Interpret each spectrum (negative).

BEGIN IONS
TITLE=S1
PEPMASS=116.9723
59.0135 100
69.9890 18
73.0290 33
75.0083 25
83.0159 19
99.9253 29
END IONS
No annotation. tR 1162 s. CE 35.

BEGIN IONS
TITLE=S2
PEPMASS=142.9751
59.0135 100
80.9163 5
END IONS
Ion formula probably C2H4ClO5-. Another ion of the same compound would help confirm this. The spectrum may be mixed. tR 1167 s. CE 35.

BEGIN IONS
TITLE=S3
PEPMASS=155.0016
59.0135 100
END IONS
Ion formula probably C3H7O5S-. The call may need more than this one scan. tR 1162 s. CE 35.
Structure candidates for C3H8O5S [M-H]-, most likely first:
45% LLQ, O=S(=O)(O)CC(O)CO
3% 2,2-dihydroxypropane-1-sulfonic acid, CC(O)(O)CS(=O)(=O)O
52% something else
Peak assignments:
59.0135: C2H3O2-

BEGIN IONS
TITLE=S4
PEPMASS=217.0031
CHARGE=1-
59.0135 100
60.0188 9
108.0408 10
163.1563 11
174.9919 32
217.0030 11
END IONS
Neutral losses: C2H2O to 174.9919. tR 1162 s. CE 35.

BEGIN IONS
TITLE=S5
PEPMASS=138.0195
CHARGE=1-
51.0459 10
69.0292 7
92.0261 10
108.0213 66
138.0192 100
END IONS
Likely formula C6H5NO3 ([M-H]-, ion C6H4NO3-). tR 1167 s. CE 35.

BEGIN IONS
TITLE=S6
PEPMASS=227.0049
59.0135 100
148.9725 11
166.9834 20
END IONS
Candidate ion formulas, none certain: C6H11O5S2- (68% of fragment height). Neutral losses: C2H4O2 to 166.9834. tR 1163 s. CE 35.

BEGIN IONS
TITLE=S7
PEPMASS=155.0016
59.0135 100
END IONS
Ion formula probably C3H7O5S-. The call may need more than this one scan. tR 1167 s. CE 35.
Structure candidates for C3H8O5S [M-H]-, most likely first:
45% LLQ, O=S(=O)(O)CC(O)CO
3% 2,2-dihydroxypropane-1-sulfonic acid, CC(O)(O)CS(=O)(=O)O
52% something else
Peak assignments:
59.0135: C2H3O2-

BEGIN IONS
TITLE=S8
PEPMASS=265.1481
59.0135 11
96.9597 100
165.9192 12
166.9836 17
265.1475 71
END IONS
Tentatively Dodecyl sulfate, CCCCCCCCCCCCOS(=O)(=O)O or a related isomer (C12H26O4S, [M-H]-). tR 1168 s. CE 35.
Structure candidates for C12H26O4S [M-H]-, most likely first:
60% Dodecyl sulfate, CCCCCCCCCCCCOS(=O)(=O)O
40% something else
Peak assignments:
59.0135: C2H3O2-
96.9597: HO4S-
265.1475: C12H25O4S- (precursor)

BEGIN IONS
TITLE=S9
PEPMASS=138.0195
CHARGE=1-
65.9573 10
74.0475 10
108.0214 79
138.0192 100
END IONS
Likely formula C6H5NO3 ([M-H]-, ion C6H4NO3-). tR 1162 s. CE 35.

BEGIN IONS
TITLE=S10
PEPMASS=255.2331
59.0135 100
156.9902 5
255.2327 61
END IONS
Likely formula C16H32O2 ([M-H]-, ion C16H31O2-). tR 1162 s. CE 35.
Structure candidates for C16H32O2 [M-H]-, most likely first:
25% Tetradecyl acetate, CCCCCCCCCCCCCCOC(C)=O
4% tetradecan-2-yl acetate, CCCCCCCCCCCCC(C)OC(C)=O
71% something else
Peak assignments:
59.0135: C2H3O2-
255.2327: C16H31O2- (precursor)

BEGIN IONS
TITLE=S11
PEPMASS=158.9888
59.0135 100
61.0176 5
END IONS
Candidate ion formulas, none certain: C3H8ClO3S- (60% of fragment height). The spectrum may be mixed. tR 1165 s. CE 35.

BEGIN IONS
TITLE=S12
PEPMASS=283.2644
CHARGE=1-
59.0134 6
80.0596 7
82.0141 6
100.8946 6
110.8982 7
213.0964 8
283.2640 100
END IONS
Ion formula probably C18H35O2-. tR 1163 s. CE 35.

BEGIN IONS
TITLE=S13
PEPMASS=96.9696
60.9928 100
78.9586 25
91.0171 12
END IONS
Likely formula CH3ClO3 ([M-H]-, ion CH2ClO3-). A better scan would help confirm this. tR 1167 s. CE 35.
Structure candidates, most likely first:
28% chloromethanetriol, OC(O)(O)Cl as [M-H]-
9% Carbonic acid, O=C(O)O as [M+Cl]-
63% something else
Peak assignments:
60.9928: CHO3-
78.9586: CClO2-

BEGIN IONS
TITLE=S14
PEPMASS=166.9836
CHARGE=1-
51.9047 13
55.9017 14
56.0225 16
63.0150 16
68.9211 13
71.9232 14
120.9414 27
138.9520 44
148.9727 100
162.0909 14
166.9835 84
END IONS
Likely inorganic or metal-containing ion. A better scan would help confirm this. tR 1161 s. CE 35.

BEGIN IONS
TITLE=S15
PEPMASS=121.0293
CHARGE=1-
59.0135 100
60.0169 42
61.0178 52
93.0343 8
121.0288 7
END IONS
Likely formula C7H6O2 ([M-H]-, ion C7H5O2-). tR 1167 s. CE 35.

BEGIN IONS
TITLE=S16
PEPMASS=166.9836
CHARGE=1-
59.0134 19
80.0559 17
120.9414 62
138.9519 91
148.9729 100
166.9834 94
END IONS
Likely inorganic or metal-containing ion. tR 1167 s. CE 35.

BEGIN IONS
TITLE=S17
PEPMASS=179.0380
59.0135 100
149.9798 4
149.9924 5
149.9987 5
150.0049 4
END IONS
Likely formula C6H12O4S ([M-H]-, ion C6H11O4S-). A better scan would help confirm this. tR 1166 s. CE 35.
Peak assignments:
59.0135: C2H3O2-

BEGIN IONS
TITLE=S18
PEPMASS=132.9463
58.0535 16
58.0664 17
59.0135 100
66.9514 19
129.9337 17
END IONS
Unknown. tR 1167 s. CE 35.

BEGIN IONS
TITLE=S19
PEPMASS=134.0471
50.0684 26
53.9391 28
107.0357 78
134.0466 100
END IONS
Ion formula probably C5H4N5-. tR 1166 s. CE 35.
Peak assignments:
107.0357: C4H3N4-
134.0466: C5H4N5- (precursor)

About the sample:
Species: Vibrio cholerae
Mass spectrometer: Thermo Fusion Orbitrap
Strain: N16961 background
Genotype: wild type
Material: bacterial cells
Method: hilic neg
Sample metadata: sample source: Bacterial origin
Project: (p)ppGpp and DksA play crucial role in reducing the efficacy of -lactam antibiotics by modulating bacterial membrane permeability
